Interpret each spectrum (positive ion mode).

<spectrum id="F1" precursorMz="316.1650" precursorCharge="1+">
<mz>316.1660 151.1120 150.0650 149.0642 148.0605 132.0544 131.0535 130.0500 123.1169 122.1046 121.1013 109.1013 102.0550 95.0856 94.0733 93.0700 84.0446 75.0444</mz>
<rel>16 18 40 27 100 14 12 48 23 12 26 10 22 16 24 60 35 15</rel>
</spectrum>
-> Small ions: 151.1120 C10H15O+, 130.0500 C5H8NO3+, 123.1169 C9H15+, 109.1013 C8H13+, 102.0550 C4H8NO2+, 95.0856 C7H11+, 93.0700 C7H9+, 84.0446 C4H6NO+, 75.0444 C3H7O2+. Possible markers: 84.0446 (glutamate or glutamine fragment). No confident formula. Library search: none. RT 3.7 min.

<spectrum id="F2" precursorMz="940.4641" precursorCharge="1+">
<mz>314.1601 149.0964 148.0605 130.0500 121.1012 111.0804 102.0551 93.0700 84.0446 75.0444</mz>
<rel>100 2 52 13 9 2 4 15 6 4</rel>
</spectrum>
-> Small ions: 148.0605 C5H10NO4+, 130.0500 C5H8NO3+, 93.0700 C7H9+, 84.0446 C4H6NO+. No confident formula. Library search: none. RT 3.7 min.

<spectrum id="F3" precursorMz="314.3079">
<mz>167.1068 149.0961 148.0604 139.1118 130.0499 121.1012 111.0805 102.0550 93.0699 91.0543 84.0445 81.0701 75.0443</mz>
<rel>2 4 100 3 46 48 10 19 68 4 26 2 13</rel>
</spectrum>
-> Small ions: 111.0805 C7H11O+, 102.0550 C4H8NO2+, 93.0699 C7H9+, 84.0445 C4H6NO+, 75.0443 C3H7O2+. Possible markers: 84.0445 (glutamate or glutamine fragment). No confident formula. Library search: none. RT 3.6 min.

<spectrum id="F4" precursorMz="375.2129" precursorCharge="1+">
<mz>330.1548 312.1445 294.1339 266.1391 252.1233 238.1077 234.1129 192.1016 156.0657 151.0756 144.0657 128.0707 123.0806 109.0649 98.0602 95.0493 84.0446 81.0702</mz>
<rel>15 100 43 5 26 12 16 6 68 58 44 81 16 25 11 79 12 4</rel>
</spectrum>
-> Ion C17H31N2O7+, likely [M+NH4]+ of C17H27NO7; structure open. RT 3.3 min.
Peak formulas, by exact mass: 81.0702: C6H9+ | 84.0446: C4H6NO+ | 95.0493: C6H7O+ | 98.0602: C5H8NO+ | 109.0649: C7H9O+ | 123.0806: C8H11O+ | 128.0707: C6H10NO2+ | 144.0657: C6H10NO3+ | 151.0756: C9H11O2+ | 156.0657: C7H10NO3+ | 192.1016: C11H14NO2+ (loss of C6H17NO5) | 266.1391: C14H20NO4+ (loss of C3H11NO3) | 294.1339: C15H20NO5+ (loss of C2H11NO2) | 312.1445: C15H22NO6+ (loss of C2H9NO) | 330.1548: C15H24NO7+ (loss of C2H7N)

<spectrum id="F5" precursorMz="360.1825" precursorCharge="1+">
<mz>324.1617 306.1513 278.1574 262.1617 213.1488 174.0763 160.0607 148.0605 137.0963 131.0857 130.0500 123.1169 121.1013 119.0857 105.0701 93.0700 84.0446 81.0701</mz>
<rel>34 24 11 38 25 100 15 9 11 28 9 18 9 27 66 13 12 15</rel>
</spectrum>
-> Neutral losses: 2 H2O to 324.1617, 3 H2O to 306.1513. Small ions: 174.0763 C7H12NO4+, 160.0607 C6H10NO4+, 148.0605 C5H10NO4+, 131.0857 C10H11+, 130.0500 C5H8NO3+, 123.1169 C9H15+, 119.0857 C9H11+, 105.0701 C8H9+, 93.0700 C7H9+, 84.0446 C4H6NO+, 81.0701 C6H9+. No confident formula. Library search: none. RT 3.5 min.

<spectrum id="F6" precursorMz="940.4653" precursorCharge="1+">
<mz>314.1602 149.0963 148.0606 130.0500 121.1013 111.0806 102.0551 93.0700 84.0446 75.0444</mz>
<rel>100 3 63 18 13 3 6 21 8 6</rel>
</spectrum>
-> Small ions: 148.0606 C5H10NO4+, 130.0500 C5H8NO3+, 102.0551 C4H8NO2+, 93.0700 C7H9+, 84.0446 C4H6NO+, 75.0444 C3H7O2+. No confident formula. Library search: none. RT 3.6 min.

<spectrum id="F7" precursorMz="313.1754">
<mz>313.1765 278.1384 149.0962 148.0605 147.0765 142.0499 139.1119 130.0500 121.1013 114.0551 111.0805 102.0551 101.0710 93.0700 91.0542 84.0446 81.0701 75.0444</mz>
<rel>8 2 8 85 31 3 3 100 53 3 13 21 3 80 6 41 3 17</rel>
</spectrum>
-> Ion C15H25N2O5+, likely [M+H]+ of C15H24N2O5; structure open. RT 3.5 min.
Possible structures for C15H24N2O5 [M+H]+ (probability): CC(=CCNC(CCC(N)=O)C(=O)O)CCC=C(C)C(=O)O (in silico) (15%) | not listed (85%)
Peak formulas, by exact mass: 75.0444: C3H7O2+ | 84.0446: C4H6NO+ | 91.0542: C7H7+ | 93.0700: C7H9+ | 102.0551: C4H8NO2+ | 111.0805: C7H11O+ | 130.0500: C5H8NO3+ (loss of C10H17NO2) | 147.0765: C5H11N2O3+ (loss of C10H14O2) | 148.0605: C5H10NO4+ (loss of C10H15NO) | 149.0962: C10H13O+ (loss of C5H12N2O4) | 313.1765: C15H25N2O5+ precursor

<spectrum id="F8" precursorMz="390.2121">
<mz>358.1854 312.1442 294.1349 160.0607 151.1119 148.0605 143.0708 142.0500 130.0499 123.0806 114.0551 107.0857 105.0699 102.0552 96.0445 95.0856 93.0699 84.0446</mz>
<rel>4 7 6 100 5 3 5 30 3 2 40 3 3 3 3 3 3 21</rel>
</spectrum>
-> Ion C18H32NO8+, likely [M+H]+ of C18H31NO8; structure open. Class: Carboxylic acids and derivatives. RT 3.6 min.
Peak formulas, by exact mass: 84.0446: C4H6NO+ | 114.0551: C5H8NO2+ | 142.0500: C6H8NO3+ | 143.0708: C7H11O3+ | 151.1119: C10H15O+ | 160.0607: C6H10NO4+ | 294.1349: C15H20NO5+ (loss of C3H12O3) | 312.1442: C15H22NO6+ (loss of C3H10O2)

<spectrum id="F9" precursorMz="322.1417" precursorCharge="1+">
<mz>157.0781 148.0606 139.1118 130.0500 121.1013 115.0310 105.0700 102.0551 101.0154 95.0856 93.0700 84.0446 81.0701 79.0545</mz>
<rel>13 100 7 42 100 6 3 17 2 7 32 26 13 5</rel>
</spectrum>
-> Small ions: 148.0606 C5H10NO4+, 139.1118 C9H15O+, 130.0500 C5H8NO3+, 102.0551 C4H8NO2+, 95.0856 C7H11+, 93.0700 C7H9+, 84.0446 C4H6NO+, 81.0701 C6H9+. Possible markers: 84.0446 (glutamate or glutamine fragment). Ranked ion formulas (unconfirmed): C13H25NO6P+, score 0.12. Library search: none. RT 3.4 min.

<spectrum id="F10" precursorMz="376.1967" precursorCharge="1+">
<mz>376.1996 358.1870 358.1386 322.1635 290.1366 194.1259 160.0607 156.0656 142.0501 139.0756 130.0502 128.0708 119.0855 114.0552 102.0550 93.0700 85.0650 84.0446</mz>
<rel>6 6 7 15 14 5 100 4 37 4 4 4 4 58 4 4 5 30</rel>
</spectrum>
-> Ion C17H30NO8+, likely [M+H]+ of C17H29NO8; structure open. Class: Carboxylic acids and derivatives. RT 3.4 min.
Peak formulas, by exact mass: 84.0446: C4H6NO+ | 85.0650: C5H9O+ | 102.0550: C4H8NO2+ | 114.0552: C5H8NO2+ | 119.0855: C9H11+ | 130.0502: C5H8NO3+ | 142.0501: C6H8NO3+ | 156.0656: C7H10NO3+ | 160.0607: C6H10NO4+ | 358.1870: C17H28NO7+ (loss of H2O) | 376.1996: C17H30NO8+ precursor

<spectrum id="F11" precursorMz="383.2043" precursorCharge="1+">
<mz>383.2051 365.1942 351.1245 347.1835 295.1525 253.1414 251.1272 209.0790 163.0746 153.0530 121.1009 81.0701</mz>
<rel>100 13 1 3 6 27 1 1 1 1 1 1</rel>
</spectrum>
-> Best ion formula, uncertain: C18H32NaO7+. RT 3.9 min.
Peak formulas, by exact mass: 153.0530: C6H10NaO3+ | 209.0790: C9H14NaO4+ (loss of C9H18O3) | 253.1414: C12H22NaO4+ (loss of C6H10O3) | 295.1525: C14H24NaO5+ (loss of C4H8O2) | 365.1942: C18H30NaO6+ (loss of H2O) | 383.2051: C18H32NaO7+ precursor

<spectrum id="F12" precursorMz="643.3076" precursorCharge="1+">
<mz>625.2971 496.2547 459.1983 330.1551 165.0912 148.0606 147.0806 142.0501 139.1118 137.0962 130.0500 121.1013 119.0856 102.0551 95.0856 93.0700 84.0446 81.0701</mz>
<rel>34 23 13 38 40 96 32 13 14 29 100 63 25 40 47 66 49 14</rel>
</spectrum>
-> Neutral losses: H2O to 625.2971. Ranked ion formulas (unconfirmed): C30H47N2O13+, score 0.79. If C30H47N2O13+: fragments: 625.2971 C30H45N2O12+, 496.2547 C25H38NO9+, 459.1983 C20H31N2O10+, 330.1551 C15H24NO7+, 165.0912 C10H13O2+, 148.0606 C5H10NO4+, 147.0806 C10H11O+, 142.0501 C6H8NO3+, 139.1118 C9H15O+, 130.0500 C5H8NO3+, 119.0856 C9H11+, 102.0551 C4H8NO2+, 95.0856 C7H11+, 93.0700 C7H9+, 84.0446 C4H6NO+, 81.0701 C6H9+. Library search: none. RT 3.9 min.

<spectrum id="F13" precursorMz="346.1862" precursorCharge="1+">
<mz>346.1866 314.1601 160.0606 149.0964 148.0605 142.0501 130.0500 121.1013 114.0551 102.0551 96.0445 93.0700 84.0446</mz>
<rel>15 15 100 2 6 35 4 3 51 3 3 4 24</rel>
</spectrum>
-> Best ion formula, uncertain: C16H28NO7+. This spectrum alone may not be enough to confirm it. RT 3.4 min.
Peak formulas, by exact mass: 160.0606: C6H10NO4+ (loss of C10H18O3) | 314.1601: C15H24NO6+ (loss of CH4O) | 346.1866: C16H28NO7+ precursor

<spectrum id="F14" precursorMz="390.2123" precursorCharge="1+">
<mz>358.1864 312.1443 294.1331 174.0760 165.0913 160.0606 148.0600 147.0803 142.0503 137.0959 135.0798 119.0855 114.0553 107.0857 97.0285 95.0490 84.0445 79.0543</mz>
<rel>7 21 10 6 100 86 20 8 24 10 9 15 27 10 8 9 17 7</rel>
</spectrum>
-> Ion C18H32NO8+, likely [M+H]+ of C18H31NO8; structure open. RT 3.5 min.
Peak formulas, by exact mass: 79.0543: C6H7+ | 84.0445: C4H6NO+ | 95.0490: C6H7O+ | 97.0285: C5H5O2+ | 107.0857: C8H11+ | 114.0553: C5H8NO2+ | 119.0855: C9H11+ | 135.0798: C9H11O+ | 142.0503: C6H8NO3+ | 147.0803: C10H11O+ | 148.0600: C5H10NO4+ | 160.0606: C6H10NO4+ | 165.0913: C10H13O2+ | 174.0760: C7H12NO4+ | 294.1331: C15H20NO5+ (loss of C3H12O3) | 312.1443: C15H22NO6+ (loss of C3H10O2) | 358.1864: C17H28NO7+ (loss of CH4O)

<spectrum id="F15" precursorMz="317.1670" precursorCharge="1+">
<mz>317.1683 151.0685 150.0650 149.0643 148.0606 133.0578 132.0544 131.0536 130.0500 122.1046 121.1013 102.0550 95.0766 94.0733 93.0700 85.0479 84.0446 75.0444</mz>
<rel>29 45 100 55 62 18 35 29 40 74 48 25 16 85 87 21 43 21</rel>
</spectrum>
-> Small ions: 148.0606 C5H10NO4+, 102.0550 C4H8NO2+, 93.0700 C7H9+, 84.0446 C4H6NO+, 75.0444 C3H7O2+. Possible markers: 84.0446 (glutamate or glutamine fragment). No confident formula. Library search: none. RT 3.6 min.

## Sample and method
MS platform: Q Exactive
Run type: standard
Material: 7'-COOH-L-NGG
Method: Q Exactive
Project: 220420 PcuspJA EnvMetabOrbi
MassIVE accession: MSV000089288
